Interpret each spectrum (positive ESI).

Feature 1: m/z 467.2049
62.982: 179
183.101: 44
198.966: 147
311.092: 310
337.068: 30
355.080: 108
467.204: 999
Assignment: Ion formula probably C25H32NaO7+. This scan alone may not settle the call. Estimated probability 0.79. It comes off at 670 s.
Peak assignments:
- 467.204: precursor
- 355.080: C17H16NaO7+
- 337.068: C17H14NaO6+
- 311.092: C18H15O5+
- 183.101: C10H15O3+

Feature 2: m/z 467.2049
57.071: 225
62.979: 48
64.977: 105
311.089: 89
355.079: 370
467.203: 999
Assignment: Ion formula probably C25H32NaO7+. This scan alone may not settle the call. Estimated probability 0.73. It comes off at 665 s.
Peak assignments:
- 467.203: precursor
- 355.079: C17H16NaO7+
- 311.089: C16H16NaO5+
- 57.071: C4H9+

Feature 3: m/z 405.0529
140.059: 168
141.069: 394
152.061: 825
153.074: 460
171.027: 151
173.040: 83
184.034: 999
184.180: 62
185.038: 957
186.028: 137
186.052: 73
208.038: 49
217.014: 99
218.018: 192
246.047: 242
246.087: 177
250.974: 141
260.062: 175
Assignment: Ion formula probably C24H18ClS2+. This scan alone may not settle the call. Estimated probability 0.74. It comes off at 671 s.
Peak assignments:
- 250.974: C12H8ClS2+
- 217.014: C12H9S2+
- 184.034: C12H8S+•
- 171.027: C11H7S+
- 152.061: C12H8+•

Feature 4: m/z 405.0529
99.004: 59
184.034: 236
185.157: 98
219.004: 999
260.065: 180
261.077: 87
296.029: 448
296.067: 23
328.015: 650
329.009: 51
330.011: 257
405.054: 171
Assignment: Ion formula probably C24H18ClS2+. This scan alone may not settle the call. Estimated probability 0.74. It comes off at 670 s.
Peak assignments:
- 405.054: precursor
- 328.015: C18H13ClS2+•
- 260.065: C18H12S+•
- 219.004: C12H8ClS+
- 184.034: C12H8S+•

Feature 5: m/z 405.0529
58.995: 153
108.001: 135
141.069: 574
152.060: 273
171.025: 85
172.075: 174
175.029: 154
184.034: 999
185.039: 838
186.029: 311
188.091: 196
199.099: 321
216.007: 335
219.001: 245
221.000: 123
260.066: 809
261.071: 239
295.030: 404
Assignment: Ion formula probably C24H18ClS2+. Estimated probability 0.75. It comes off at 665 s.
Peak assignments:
- 260.066: C18H12S+•
- 216.007: C12H8S2+•
- 184.034: C12H8S+•
- 141.069: C11H9+
- 58.995: C2H3S+

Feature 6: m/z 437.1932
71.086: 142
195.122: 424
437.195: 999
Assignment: Ion formula probably C24H30NaO6+. This scan alone may not settle the call. Estimated probability 0.86. It comes off at 663 s.
Peak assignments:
- 437.195: precursor
- 195.122: C8H19O5+
- 71.086: C5H11+

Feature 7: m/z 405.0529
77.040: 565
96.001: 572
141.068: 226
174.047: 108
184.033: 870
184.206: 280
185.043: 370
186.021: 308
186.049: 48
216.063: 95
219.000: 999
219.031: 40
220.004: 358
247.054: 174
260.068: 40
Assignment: Ion formula probably C24H18ClS2+. This scan alone may not settle the call. Estimated probability 0.74. It comes off at 668 s.
Peak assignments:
- 185.043: C12H9S+
- 184.033: C12H8S+•

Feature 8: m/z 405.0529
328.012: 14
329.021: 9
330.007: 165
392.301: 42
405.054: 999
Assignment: Ion formula probably C24H18ClS2+. This scan alone may not settle the call. It comes off at 668 s.

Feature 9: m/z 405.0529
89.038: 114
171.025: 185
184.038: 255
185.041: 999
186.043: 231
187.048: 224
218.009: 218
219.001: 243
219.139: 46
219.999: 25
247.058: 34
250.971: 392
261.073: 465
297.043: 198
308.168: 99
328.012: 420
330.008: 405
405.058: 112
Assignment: Likely formula C24H18ClS2 ([M]+, ion C24H18ClS2+). Estimated probability 0.71. It comes off at 664 s.
Possible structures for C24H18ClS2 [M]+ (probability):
- 0.07 (4-chlorophenyl)-phenyl-(4-phenylsulfanylphenyl)sulfanium, Clc1ccc([S+](c2ccccc2)c2ccc(Sc3ccccc3)cc2)cc1
- 0.03 Clc1cc([S+](c2ccccc2)c2ccccc2)ccc1Sc1ccccc1 (in silico)
- 0.90 none of these
Peak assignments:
- 261.073: C18H13S+
- 185.041: C12H9S+
- 89.038: C7H5+

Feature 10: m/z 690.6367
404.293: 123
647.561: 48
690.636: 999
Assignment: Ion formula probably C42H85NNaO4+. Another ion of the same compound would help confirm this. It comes off at 672 s.

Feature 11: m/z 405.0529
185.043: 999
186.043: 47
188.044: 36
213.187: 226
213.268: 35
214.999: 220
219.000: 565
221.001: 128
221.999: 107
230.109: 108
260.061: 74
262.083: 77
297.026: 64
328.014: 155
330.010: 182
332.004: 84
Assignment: Likely formula C24H18ClS2 ([M]+, ion C24H18ClS2+). It comes off at 667 s.

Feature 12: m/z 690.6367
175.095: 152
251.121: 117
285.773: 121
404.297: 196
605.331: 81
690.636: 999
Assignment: Ion formula probably C42H85NNaO4+. Another ion of the same compound would help confirm this. It comes off at 671 s.

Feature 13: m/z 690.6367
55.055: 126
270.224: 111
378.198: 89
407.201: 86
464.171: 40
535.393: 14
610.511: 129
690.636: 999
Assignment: Ion formula probably C42H85NNaO4+. Another ion of the same compound would help confirm this. It comes off at 672 s.

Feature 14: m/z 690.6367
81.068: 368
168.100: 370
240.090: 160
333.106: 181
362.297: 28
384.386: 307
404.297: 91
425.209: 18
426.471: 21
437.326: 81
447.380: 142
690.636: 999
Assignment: Tentatively the lipid Cer 42:0;O3 (C42H85NO4, [M+Na]+). Another ion of the same compound would help confirm this. Estimated probability 0.51. It comes off at 670 s.
Peak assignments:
- 690.636: precursor
- 447.380: C27H52NaO3+
- 168.100: C7H15NNaO2+

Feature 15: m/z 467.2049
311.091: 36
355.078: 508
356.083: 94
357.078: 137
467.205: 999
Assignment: Ion formula probably C25H32NaO7+. This scan alone may not settle the call. Estimated probability 0.78. It comes off at 669 s.
Peak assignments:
- 467.205: precursor
- 355.078: C17H16NaO7+
- 311.091: C18H15O5+

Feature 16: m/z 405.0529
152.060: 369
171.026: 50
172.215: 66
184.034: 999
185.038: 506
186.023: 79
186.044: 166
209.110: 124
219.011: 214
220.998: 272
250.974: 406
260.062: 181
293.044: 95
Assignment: Ion formula probably C24H18ClS2+. Estimated probability 0.75. It comes off at 667 s.
Peak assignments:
- 293.044: C18H13S2+
- 250.974: C12H8ClS2+
- 184.034: C12H8S+•
- 171.026: C11H7S+

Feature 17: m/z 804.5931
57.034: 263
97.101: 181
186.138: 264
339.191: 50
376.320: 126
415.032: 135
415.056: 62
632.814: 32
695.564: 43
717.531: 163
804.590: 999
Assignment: By mass alone: 97.101 C7H13+, 57.034 C3H5O+. It comes off at 666 s.

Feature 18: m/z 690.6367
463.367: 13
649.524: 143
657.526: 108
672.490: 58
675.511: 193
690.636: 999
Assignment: Ion formula probably C42H85NNaO4+. Another ion of the same compound would help confirm this. It comes off at 671 s.

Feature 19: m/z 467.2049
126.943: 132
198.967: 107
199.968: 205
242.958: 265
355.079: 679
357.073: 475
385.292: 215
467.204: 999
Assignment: Ion formula probably C25H32NaO7+. This scan alone may not settle the call. It comes off at 667 s.

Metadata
Organism: Tunicata
Mass spectrometer: 6545 Q-TOF LC/MS
Preparation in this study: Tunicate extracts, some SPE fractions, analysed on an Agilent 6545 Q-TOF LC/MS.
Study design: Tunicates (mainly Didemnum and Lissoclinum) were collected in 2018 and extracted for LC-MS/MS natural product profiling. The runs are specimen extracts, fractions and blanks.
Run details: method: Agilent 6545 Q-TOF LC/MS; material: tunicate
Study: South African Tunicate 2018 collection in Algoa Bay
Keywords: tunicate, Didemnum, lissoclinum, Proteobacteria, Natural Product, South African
